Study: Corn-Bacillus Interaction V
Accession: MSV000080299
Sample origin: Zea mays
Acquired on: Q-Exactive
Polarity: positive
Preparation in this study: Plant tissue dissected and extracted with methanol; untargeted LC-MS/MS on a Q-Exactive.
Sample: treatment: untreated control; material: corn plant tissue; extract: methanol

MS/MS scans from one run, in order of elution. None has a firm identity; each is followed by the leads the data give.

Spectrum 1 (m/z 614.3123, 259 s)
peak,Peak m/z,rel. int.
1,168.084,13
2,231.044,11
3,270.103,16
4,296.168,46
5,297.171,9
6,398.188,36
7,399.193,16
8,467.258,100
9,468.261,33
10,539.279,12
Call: Likely formula C29H47N3O9S ([M+H]+, ion C29H48N3O9S+). This ion alone may not settle the call.
Annotated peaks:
168.084: C9H14NS+
270.103: C18H12N3+
296.168: C16H26NO2S+
398.188: C19H30N2O5S+•
467.258: C24H39N2O5S+ (C5H9NO4 lost)
539.279: C27H43N2O7S+ (C2H5NO2 lost)

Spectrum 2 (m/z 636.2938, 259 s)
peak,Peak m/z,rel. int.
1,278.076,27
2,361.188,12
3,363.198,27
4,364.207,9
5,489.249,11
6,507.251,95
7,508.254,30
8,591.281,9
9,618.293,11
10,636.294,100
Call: Likely formula C29H47N3O9S ([M+Na]+, ion C29H47N3NaO9S+).
Annotated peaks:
507.251: C24H40N2NaO6S+ (C5H7NO3 lost)
636.294: C29H47N3NaO9S+ precursor

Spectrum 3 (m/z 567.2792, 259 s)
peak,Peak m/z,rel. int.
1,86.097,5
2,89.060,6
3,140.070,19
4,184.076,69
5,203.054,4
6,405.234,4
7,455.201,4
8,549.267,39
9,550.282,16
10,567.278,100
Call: Neutral losses: H2O to 549.267. Small ions: 89.060 C4H9O2+, 86.097 C5H12N+. Ranked ion formulas (unconfirmed): C28H40N4NaO7+ (score 0.11, explains 72%).

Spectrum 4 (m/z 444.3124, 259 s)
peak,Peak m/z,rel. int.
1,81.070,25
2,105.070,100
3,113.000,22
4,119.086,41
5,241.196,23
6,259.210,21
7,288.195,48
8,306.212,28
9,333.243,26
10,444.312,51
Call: Small ions: 119.086 C9H11+, 105.070 C8H9+, 81.070 C6H9+.

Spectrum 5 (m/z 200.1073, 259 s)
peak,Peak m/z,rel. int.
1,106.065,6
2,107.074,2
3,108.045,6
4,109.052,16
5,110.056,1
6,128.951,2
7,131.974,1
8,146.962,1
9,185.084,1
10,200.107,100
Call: Likely formula C13H13NO ([M+H]+, ion C13H14NO+). Class: Benzene and substituted derivatives.
Annotated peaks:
106.065: C7H8N+ (C6H6O lost)
107.074: C7H9N+•
108.045: C6H6NO+ (C7H8 lost)
109.052: C6H7NO+•
200.107: C13H14NO+ precursor
Candidates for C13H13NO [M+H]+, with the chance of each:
p-(p-Toluidino)phenol, Cc1ccc(Nc2ccc(O)cc2)cc1, p=16%
4-(2-methylanilino)phenol, Cc1ccccc1Nc1ccc(O)cc1, p=3%
something else, p=81%

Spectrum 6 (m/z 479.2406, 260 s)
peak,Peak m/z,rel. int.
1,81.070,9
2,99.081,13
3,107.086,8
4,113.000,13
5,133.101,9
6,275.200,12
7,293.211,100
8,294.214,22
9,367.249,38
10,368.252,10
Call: Small ions: 133.101 C10H13+, 107.086 C8H11+, 99.081 C6H11O+, 81.070 C6H9+.

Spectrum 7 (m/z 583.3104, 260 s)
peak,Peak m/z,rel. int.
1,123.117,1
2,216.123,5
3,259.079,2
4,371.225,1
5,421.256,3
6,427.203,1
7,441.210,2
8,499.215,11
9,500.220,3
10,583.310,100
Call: Likely formula C28H48O11 ([M+Na]+, ion C28H48NaO11+). This ion alone may not settle the call.
Annotated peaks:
123.117: C9H15+
259.079: C9H16NaO7+
421.256: C22H38NaO6+ (C6H10O5 lost)
441.210: C20H34NaO9+ (C8H14O2 lost)
499.215: C22H36NaO11+ (C6H12 lost)
583.310: C28H48NaO11+ precursor

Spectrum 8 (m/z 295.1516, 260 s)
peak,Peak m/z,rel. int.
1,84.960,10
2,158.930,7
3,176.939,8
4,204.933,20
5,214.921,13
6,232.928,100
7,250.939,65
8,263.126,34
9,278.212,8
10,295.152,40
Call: Likely formula C14H24O5 ([M+Na]+, ion C14H24NaO5+). Some main peaks are unassigned, so the spectrum may be mixed.
